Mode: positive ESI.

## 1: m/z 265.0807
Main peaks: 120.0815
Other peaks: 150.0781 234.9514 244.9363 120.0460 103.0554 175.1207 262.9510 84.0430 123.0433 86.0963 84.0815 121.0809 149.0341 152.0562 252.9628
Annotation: Fragments with one fitting formula: 120.0815 C8H10N+, 86.0963 C5H12N+, 84.0815 C5H10N+. No confident formula. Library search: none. RT = 63 s

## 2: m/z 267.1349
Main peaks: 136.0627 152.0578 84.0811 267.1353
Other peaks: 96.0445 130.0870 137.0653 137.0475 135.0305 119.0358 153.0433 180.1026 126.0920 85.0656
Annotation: Ion formula C13H19N2O4+; adduct and structure open. Class: Carboxylic acids and derivatives. This scan alone may not settle the call. RT = 37 s.
Structure candidates for C13H18N2O4 [M+H]+, most likely first: CC(=O)NC(CCCCn1ccc(=O)cc1)C(=O)O (in silico): 0.10 | CC(=O)NC(CCCC[n+]1cccc(O)c1)C(=O)[O-] (in silico): 0.03 | none of these: 0.87

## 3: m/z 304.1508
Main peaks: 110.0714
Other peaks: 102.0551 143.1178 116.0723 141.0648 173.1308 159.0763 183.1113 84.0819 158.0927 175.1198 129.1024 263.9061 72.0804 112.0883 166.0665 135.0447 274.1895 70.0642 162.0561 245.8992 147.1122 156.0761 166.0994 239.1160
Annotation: Precursor loses C6H10O4 to 158.0927. C12H22N3O6+; most likely C12H21N3O6 as [M+H]+. No structure assigned. This scan alone may not settle the call. RT = 49 s.
Structure candidates for C12H21N3O6 [M+H]+, most likely first: Gly-Ile-Asp, CCC(C)C(NC(=O)CN)C(=O)NC(CC(=O)O)C(=O)O: 0.08 | Gly-Leu-Asp, CC(C)CC(NC(=O)CN)C(=O)NC(CC(=O)O)C(=O)O: 0.03 | none of these: 0.89

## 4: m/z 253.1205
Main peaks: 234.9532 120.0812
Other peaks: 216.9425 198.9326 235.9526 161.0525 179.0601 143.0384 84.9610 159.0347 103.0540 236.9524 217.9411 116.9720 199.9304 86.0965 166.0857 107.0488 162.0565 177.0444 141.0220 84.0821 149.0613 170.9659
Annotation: Best ion formula, uncertain: C12H17N2O4+. Much of the strong signal is not assigned to this ion. RT = 112 s

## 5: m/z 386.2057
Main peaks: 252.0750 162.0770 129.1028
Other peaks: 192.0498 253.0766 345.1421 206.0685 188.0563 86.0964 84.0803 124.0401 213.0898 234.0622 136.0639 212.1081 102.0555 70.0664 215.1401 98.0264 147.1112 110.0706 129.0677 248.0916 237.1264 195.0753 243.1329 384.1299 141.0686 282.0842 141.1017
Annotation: Fragments with one fitting formula: 102.0555 C4H8NO2+, 86.0964 C5H12N+, 84.0803 C5H10N+. No confident formula. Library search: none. RT = 149 s

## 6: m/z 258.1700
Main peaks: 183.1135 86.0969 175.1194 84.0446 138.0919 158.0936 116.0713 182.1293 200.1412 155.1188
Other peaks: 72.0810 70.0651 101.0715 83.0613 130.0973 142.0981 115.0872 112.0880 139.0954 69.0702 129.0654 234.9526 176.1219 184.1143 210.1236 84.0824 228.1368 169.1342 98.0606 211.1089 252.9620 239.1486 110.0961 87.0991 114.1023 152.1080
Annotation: Fragments with one fitting formula: 116.0713 C5H10NO2+, 86.0969 C5H12N+, 84.0446 C4H6NO+. No confident formula. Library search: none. RT = 154 s

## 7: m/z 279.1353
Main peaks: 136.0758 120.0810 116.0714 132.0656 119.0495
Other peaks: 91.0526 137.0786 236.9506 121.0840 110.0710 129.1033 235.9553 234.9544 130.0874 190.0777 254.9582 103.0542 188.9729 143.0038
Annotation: Tentatively tyrosyl-proline, NC(Cc1ccc(O)cc1)C(=O)N1CCCC1C(=O)O or a related isomer (C14H18N2O4, [M+H]+). RT = 137 s.
Structure candidates for C14H18N2O4 [M+H]+, most likely first: tyrosyl-proline, NC(Cc1ccc(O)cc1)C(=O)N1CCCC1C(=O)O: 0.65 | NC(Cc1ccccc1)C(=O)N1CC(O)CC1C(=O)O: 0.04 | none of these: 0.31

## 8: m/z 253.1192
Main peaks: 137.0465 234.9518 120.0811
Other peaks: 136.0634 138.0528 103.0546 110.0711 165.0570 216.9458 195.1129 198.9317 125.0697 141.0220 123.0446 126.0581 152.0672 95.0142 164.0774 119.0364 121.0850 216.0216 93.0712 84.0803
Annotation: Ion formula C12H17N2O4+; adduct and structure open. RT = 51 s

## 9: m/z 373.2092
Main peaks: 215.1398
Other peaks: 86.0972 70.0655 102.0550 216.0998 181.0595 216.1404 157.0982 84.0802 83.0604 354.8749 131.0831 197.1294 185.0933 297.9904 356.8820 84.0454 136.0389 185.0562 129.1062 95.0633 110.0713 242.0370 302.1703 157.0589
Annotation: C16H29N4O6+; most likely C16H28N4O6 as [M+H]+. No structure assigned. Class: Polypeptides. This scan alone may not settle the call. RT = 137 s.
Structure candidates for C16H28N4O6 [M+H]+, most likely first: CC(N)C(=O)NC(CO)C(=O)N1CCCC1C(=O)NC(C(=O)O)C(C)C (in silico): 0.05 | CC(C)C(NC(=O)C1CCCN1C(=O)C(NC(=O)CN)C(C)O)C(=O)O (in silico): 0.04 | CC(NC(=O)C(N)CO)C(=O)N1CCCC1C(=O)NC(C(=O)O)C(C)C (in silico): 0.03 | none of these: 0.88

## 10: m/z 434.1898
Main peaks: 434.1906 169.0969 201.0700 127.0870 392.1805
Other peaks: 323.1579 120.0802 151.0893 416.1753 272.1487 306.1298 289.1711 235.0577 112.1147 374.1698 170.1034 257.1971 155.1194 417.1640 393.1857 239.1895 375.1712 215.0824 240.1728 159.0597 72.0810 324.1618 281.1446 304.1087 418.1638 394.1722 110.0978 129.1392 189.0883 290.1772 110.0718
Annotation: Precursor loses NH3 to 417.1640, C2H2O to 392.1805, C2H4O2 to 374.1698. C17H32N5O4S2+; most likely C17H31N5O4S2 as [M+H]+. No structure assigned. This scan alone may not settle the call. RT = 61 s

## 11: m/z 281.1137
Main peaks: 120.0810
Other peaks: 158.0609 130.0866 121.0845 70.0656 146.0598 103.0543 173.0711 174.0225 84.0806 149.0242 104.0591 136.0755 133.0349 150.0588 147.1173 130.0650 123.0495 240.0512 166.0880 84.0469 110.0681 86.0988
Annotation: Best ion formula, uncertain: C13H17N2O5+. Class: Carboxylic acids and derivatives. RT = 59 s.
Structure candidates for C13H16N2O5 [M+H]+, most likely first: H-phe-asp-oh, NC(Cc1ccccc1)C(=O)NC(CC(=O)O)C(=O)O: 0.46 | none of these: 0.54

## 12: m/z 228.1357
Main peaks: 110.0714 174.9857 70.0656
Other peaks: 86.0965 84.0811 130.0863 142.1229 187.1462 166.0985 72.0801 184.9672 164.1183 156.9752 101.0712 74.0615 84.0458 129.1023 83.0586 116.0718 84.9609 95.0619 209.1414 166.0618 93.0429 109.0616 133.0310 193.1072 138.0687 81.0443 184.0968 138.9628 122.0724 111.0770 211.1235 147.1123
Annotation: Fragments with one fitting formula: 86.0965 C5H12N+, 84.0811 C5H10N+, 70.0656 C4H8N+. Candidate ion formulas, none certain: C10H18N3O3+ (70% of fragment height). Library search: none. RT = 92 s

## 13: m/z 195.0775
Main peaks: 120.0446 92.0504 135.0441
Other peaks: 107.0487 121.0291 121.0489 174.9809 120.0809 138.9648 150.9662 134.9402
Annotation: Precursor loses C2H5NO2 to 120.0446. Likely 4-Aminohippuric acid, Nc1ccc(C(=O)NCC(=O)O)cc1 or a close isomer (C9H10N2O3, [M+H]+). Class: Benzene and substituted derivatives. RT = 84 s.
Structure candidates for C9H10N2O3 [M+H]+, most likely first: 4-Aminohippuric acid, Nc1ccc(C(=O)NCC(=O)O)cc1: 0.40 | none of these: 0.60

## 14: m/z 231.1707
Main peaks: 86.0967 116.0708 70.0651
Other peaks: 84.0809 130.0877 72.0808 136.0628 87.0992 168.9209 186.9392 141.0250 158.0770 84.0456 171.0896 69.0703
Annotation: Tentatively H-Ile-Val-OH, CCC(C)C(N)C(=O)NC(C(=O)O)C(C)C or a related isomer (C11H22N2O3, [M+H]+). Class: Carboxylic acids and derivatives. RT = 149 s.
Structure candidates for C11H22N2O3 [M+H]+, most likely first: H-Ile-Val-OH, CCC(C)C(N)C(=O)NC(C(=O)O)C(C)C: 0.11 | Leucylvaline, CC(C)CC(N)C(=O)NC(C(=O)O)C(C)C: 0.09 | none of these: 0.80

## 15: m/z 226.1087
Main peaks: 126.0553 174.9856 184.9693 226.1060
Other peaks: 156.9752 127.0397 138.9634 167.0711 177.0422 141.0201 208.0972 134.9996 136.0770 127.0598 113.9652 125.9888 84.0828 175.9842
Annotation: Best ion formula, uncertain: C11H16NO4+. RT = 141 s

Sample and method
Sample origin: Mus musculus
Instrument: maXis
Preparation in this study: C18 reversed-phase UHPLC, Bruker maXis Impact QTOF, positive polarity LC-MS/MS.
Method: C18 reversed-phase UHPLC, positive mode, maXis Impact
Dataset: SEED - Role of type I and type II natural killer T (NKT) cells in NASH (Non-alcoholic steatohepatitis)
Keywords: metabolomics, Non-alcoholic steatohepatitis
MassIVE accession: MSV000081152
